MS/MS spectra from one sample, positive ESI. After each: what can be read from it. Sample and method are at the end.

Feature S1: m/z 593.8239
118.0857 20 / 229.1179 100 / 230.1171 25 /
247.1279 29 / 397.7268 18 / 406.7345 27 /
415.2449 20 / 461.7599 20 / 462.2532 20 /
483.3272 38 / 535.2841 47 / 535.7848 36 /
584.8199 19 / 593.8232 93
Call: Small ions: 118.0857 C5H12NO2+. No confident formula. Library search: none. Observed at 3.2 min.

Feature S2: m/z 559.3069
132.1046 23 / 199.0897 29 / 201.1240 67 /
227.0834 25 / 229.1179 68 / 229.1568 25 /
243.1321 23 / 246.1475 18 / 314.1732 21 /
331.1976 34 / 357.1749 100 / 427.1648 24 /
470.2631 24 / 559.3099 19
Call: Ion formula probably C24H43N6O9+. A better scan would help confirm this. Estimated probability 0.71. Observed at 3.2 min.
Peaks:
- 229.1179 C10H17N2O4+
- 229.1568 C14H19N3+•
- 243.1321 C9H17N5O3+•
- 246.1475 C15H20NO2+
- 331.1976 C14H27N4O5+
- 357.1749 C15H25N4O6+
- 559.3099 C24H43N6O9+ (precursor)

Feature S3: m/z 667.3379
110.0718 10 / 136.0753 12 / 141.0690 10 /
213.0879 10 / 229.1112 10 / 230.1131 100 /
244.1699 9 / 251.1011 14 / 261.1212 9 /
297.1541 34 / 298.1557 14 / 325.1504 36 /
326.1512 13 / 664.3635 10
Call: Small ions: 141.0690 C11H9+, 136.0753 C8H10NO+. No confident formula. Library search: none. Observed at 3.2 min.

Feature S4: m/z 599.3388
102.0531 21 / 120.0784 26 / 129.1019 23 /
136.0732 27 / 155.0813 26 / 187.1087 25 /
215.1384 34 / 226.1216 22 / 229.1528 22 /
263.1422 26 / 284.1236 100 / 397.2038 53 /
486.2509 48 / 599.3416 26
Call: C27H47N6O9+; most likely C27H46N6O9 as [M+H]+. No structure assigned. A better scan would help confirm this. Estimated probability 0.74. Observed at 3.2 min.
Peaks:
- 129.1019 C6H13N2O+
- 155.0813 C7H11N2O2+
- 215.1384 C10H19N2O3+
- 226.1216 C15H16NO+
- 263.1422 C19H19O+
- 284.1236 C12H18N3O5+
- 397.2038 C13H29N6O8+
- 599.3416 C27H47N6O9+ (precursor)

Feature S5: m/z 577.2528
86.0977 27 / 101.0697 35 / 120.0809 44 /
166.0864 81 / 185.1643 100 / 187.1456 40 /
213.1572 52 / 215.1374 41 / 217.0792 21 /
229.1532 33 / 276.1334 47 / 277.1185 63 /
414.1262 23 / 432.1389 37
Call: Small ions: 166.0864 C9H12NO2+, 120.0809 C8H10N+. No confident formula. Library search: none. Observed at 3.2 min.

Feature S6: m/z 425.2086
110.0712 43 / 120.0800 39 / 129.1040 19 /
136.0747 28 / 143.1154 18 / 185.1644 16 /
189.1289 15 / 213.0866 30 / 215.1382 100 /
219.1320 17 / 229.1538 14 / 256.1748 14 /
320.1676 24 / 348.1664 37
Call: Small ions: 120.0800 C8H10N+, 110.0712 C5H8N3+. No confident formula. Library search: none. Observed at 3.2 min.

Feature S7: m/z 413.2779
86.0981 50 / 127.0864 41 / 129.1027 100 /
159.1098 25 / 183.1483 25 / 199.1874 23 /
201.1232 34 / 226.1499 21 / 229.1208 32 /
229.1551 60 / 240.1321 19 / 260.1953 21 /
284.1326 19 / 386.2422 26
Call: Small ions: 127.0864 C6H11N2O+. No confident formula. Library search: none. Observed at 3.2 min.

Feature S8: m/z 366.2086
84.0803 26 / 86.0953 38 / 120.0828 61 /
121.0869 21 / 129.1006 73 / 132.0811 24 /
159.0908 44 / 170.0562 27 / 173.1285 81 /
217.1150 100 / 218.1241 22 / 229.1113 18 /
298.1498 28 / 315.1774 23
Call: Ion formula C14H33NNaO8+; adduct and structure open. This ion alone may not settle the call. Observed at 3.3 min.

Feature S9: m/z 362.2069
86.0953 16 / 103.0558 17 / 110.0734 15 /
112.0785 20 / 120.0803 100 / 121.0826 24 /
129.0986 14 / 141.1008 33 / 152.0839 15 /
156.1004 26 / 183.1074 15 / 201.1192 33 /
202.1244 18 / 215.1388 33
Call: Ion formula probably C19H28N3O4+. Observed at 3.3 min.

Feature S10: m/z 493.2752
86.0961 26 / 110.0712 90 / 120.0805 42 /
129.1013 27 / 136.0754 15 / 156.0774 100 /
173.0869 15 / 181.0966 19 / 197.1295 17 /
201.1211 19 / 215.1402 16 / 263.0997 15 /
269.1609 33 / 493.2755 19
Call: Ion formula probably C23H37N6O6+. Estimated probability 0.53. Observed at 3.3 min.
Peaks:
- 86.0961 C5H12N+
- 110.0712 C5H8N3+
- 120.0805 C8H10N+
- 129.1013 C6H13N2O+
- 136.0754 C8H10NO+
- 181.0966 C9H13N2O2+
- 269.1609 C12H21N4O3+
- 493.2755 C23H37N6O6+ (precursor)

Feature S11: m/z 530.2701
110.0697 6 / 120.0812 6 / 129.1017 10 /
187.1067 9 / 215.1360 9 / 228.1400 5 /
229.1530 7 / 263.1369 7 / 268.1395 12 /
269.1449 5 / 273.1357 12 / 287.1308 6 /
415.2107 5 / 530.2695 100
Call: Small ions: 129.1017 C6H13N2O+, 120.0812 C8H10N+. No confident formula. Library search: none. Observed at 3.3 min.

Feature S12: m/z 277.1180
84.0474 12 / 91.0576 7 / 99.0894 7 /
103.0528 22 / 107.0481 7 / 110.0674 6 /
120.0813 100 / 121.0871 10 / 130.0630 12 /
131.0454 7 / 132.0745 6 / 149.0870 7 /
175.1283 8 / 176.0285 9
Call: C14H17N2O4+; most likely C14H16N2O4 as [M+H]+. No structure assigned. Likely class: Carboxylic acids and derivatives. Estimated probability 0.84. Observed at 3.3 min.
Structure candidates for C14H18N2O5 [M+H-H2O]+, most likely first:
- Glutamylphenylalanine, NC(CCC(=O)NC(Cc1ccccc1)C(=O)O)C(=O)O 0.17
- other 0.83
Peaks:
- 107.0481 C7H7O+
- 120.0813 C8H10N+
- 131.0454 C4H7N2O3+

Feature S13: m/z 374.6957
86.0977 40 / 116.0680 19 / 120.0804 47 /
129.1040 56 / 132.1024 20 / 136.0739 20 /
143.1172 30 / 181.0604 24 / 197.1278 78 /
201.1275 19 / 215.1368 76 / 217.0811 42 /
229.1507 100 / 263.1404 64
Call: Small ions: 120.0804 C8H10N+. No confident formula. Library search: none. Observed at 3.3 min.

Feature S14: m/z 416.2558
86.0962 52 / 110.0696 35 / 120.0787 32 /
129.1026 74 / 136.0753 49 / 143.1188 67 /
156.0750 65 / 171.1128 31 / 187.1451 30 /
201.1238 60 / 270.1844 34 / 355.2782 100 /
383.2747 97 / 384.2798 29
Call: Small ions: 171.1128 C8H15N2O2+, 136.0753 C8H10NO+, 129.1026 C6H13N2O+, 86.0962 C5H12N+. No confident formula. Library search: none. Observed at 3.3 min.

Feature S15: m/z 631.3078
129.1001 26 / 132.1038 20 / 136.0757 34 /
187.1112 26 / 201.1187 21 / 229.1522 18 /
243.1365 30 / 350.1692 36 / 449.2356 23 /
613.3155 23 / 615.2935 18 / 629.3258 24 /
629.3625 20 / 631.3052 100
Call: Ion formula probably C28H44N6NaO9+. This ion alone may not settle the call. Estimated probability 0.68. Observed at 3.3 min.
Peaks:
- 136.0757 C8H10NO+
- 187.1112 C13H15O+
- 229.1522 C9H22N2NaO3+
- 631.3052 C28H44N6NaO9+ (precursor)

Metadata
Source: Homo sapiens
MS platform: maXis
Preparation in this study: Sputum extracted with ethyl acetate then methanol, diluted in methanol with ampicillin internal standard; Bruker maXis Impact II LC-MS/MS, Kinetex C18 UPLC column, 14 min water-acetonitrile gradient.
Material: sputum
Extract: ethyl acetate and methanol
Method: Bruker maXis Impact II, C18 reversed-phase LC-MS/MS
Clinical group: cystic fibrosis
Data set: Longitudinal CF Sputum Samples
